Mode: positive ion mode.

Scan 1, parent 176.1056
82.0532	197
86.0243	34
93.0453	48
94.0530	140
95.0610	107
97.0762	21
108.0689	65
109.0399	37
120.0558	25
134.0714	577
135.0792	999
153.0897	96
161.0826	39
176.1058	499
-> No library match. Formula: undetermined. Small ions: 134.0714 C7H8N3+. Observed at 11.0 min.

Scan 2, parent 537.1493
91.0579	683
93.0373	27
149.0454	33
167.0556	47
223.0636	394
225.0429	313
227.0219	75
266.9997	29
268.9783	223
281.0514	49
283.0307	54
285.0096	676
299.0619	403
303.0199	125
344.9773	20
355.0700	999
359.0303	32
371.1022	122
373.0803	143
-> Likely siloxane background ion. Observed at 11.1 min.

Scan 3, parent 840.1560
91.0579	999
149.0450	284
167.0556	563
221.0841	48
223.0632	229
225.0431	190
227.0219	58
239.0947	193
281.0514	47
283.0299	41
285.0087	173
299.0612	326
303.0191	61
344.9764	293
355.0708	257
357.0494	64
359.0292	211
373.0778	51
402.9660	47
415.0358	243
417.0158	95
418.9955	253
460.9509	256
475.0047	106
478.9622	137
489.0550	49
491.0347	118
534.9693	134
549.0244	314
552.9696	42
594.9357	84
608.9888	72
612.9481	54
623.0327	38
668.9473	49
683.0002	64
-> Likely siloxane background ion. Observed at 11.1 min.

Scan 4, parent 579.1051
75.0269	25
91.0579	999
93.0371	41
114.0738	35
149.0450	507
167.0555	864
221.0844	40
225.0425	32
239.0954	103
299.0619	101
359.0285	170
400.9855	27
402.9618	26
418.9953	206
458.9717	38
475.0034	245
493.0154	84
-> Likely siloxane background ion. Observed at 11.2 min.

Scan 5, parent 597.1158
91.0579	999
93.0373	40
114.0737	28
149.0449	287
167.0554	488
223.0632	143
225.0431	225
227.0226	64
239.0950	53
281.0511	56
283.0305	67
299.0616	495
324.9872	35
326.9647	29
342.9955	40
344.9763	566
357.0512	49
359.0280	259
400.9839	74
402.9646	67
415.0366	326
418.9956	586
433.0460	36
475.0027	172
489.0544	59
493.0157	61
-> Likely siloxane background ion. Observed at 11.2 min.

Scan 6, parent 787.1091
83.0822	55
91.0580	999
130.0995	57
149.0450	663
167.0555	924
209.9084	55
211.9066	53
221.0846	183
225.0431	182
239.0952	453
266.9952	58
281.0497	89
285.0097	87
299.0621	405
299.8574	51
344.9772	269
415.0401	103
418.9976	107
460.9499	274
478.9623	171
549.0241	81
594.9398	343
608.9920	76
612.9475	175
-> Likely siloxane background ion. Observed at 11.2 min.

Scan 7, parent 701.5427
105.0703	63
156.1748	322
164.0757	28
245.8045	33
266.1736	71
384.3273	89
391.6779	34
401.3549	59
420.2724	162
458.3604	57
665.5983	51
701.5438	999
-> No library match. Formula: undetermined. Small ions: 156.1748 C10H22N+, 105.0703 C8H9+. Observed at 11.3 min.

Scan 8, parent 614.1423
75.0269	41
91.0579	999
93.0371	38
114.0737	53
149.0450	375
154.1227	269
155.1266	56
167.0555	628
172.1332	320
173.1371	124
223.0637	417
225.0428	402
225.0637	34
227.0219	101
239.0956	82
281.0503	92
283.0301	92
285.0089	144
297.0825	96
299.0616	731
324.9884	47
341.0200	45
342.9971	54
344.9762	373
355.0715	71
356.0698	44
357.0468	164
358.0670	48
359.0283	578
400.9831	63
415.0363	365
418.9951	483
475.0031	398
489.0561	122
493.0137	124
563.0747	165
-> Likely siloxane background ion. Observed at 11.4 min.

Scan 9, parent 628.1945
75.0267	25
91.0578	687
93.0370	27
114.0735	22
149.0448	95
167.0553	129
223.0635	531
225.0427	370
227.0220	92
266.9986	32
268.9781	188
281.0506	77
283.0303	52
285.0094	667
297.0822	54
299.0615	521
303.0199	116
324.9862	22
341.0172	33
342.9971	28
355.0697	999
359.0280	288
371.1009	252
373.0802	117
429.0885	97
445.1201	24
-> Likely siloxane background ion. Observed at 11.4 min.

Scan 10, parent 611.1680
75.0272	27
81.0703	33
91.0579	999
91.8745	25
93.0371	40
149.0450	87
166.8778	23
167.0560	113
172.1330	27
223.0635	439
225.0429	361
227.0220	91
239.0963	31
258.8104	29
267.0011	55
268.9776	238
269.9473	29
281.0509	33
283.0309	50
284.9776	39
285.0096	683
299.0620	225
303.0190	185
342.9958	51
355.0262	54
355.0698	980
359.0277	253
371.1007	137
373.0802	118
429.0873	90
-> Likely siloxane background ion. Observed at 11.4 min.

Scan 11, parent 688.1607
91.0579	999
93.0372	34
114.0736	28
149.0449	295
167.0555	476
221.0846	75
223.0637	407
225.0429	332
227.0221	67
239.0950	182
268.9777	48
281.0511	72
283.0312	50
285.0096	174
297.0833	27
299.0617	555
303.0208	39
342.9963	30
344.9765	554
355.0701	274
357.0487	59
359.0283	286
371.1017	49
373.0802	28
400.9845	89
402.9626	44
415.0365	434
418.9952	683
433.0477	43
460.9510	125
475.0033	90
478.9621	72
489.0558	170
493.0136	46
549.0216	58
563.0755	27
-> Likely siloxane background ion. Observed at 11.4 min.

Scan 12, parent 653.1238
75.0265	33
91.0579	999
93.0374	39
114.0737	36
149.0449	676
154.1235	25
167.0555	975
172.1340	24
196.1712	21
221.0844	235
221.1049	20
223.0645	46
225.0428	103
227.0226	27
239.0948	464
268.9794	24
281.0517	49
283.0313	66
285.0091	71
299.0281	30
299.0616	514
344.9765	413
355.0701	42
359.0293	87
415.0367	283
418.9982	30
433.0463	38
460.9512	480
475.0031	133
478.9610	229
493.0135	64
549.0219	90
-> Likely siloxane background ion. Observed at 11.5 min.

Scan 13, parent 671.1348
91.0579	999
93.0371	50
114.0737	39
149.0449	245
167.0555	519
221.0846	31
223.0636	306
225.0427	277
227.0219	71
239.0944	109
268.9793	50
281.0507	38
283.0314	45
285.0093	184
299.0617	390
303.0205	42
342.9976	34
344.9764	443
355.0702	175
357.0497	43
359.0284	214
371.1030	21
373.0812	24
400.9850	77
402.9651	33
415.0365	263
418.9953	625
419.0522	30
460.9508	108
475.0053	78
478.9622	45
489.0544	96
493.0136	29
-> Likely siloxane background ion. Observed at 11.5 min.

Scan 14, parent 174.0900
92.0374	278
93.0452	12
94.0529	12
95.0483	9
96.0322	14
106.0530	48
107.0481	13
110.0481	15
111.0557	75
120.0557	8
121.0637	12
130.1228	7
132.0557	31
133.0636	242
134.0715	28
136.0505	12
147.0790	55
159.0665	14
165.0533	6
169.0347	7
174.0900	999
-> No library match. Formula: undetermined. Precursor loses HCN to 147.0790. Small ions: 134.0715 C7H8N3+, 132.0557 C7H6N3+. Observed at 11.5 min.

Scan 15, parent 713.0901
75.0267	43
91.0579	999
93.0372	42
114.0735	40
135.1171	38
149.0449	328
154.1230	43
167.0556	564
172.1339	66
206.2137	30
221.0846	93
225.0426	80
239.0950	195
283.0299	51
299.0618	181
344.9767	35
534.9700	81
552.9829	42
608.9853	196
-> Likely siloxane background ion. Observed at 11.7 min.

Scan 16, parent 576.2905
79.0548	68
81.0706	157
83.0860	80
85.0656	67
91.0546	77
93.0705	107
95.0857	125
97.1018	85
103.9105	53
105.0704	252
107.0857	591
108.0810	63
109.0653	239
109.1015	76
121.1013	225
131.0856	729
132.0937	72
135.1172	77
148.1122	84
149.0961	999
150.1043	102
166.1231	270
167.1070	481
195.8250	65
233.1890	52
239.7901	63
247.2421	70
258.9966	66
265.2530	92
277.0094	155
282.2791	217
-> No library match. Ranked ion formulas (unconfirmed): C29H42N3O9+ (100% of fragment height). Small ions: 166.1231 C10H16NO+, 149.0961 C10H13O+, 148.1122 C10H14N+, 135.1172 C10H15+, 131.0856 C10H11+, 121.1013 C9H13+, 109.1015 C8H13+, 109.0653 C7H9O+, 108.0810 C7H10N+, 107.0857 C8H11+, 105.0704 C8H9+, 97.1018 C7H13+, 95.0857 C7H11+, 93.0705 C7H9+, 91.0546 C7H7+, 85.0656 C5H9O+, 83.0860 C6H11+, 81.0706 C6H9+, 79.0548 C6H7+. Observed at 11.7 min.

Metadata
Source given for the study: environmental samples
Instrument: Q Exactive
Study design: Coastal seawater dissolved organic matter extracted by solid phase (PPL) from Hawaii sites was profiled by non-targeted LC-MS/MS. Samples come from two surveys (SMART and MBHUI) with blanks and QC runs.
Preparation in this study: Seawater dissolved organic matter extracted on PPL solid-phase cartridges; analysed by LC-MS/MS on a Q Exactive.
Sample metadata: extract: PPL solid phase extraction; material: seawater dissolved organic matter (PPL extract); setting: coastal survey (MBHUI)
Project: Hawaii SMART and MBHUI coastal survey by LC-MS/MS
